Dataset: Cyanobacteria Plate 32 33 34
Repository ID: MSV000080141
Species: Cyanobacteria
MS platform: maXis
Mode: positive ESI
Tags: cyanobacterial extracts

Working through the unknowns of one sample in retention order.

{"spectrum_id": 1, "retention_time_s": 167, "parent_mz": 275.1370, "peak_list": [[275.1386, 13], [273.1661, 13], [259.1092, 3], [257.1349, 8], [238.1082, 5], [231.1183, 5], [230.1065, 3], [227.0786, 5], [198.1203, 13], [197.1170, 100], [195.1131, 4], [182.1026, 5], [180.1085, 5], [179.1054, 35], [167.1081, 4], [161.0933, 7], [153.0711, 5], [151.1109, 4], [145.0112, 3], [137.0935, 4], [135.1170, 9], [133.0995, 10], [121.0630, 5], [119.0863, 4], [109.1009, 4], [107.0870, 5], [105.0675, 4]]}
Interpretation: Best ion formula, uncertain: C13H20N2NaO3+.
Peaks: 275.1386 C13H20N2NaO3+ precursor | 197.1170 C11H17O3+ (C2H3N2Na lost) | 179.1054 C11H15O2+ (C2H5N2NaO lost) | 161.0933 C9H14NaO+ | 135.1170 C10H15+ | 121.0630 C6H10NaO+

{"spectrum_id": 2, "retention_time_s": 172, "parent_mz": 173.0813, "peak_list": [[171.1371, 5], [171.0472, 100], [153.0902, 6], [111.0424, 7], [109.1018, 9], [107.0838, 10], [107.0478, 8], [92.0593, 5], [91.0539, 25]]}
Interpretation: No confident match or formula.

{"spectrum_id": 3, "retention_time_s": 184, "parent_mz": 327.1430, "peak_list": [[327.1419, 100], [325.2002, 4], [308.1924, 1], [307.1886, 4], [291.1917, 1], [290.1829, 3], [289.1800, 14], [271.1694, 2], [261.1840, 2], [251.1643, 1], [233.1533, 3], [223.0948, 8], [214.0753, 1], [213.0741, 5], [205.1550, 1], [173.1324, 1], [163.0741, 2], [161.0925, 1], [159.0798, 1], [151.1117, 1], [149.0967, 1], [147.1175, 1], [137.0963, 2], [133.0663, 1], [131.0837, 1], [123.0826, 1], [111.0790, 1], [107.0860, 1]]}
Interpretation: Small ions: 173.1324 C13H17+, 149.0967 C10H13O+, 147.1175 C11H15+, 107.0860 C8H11+.
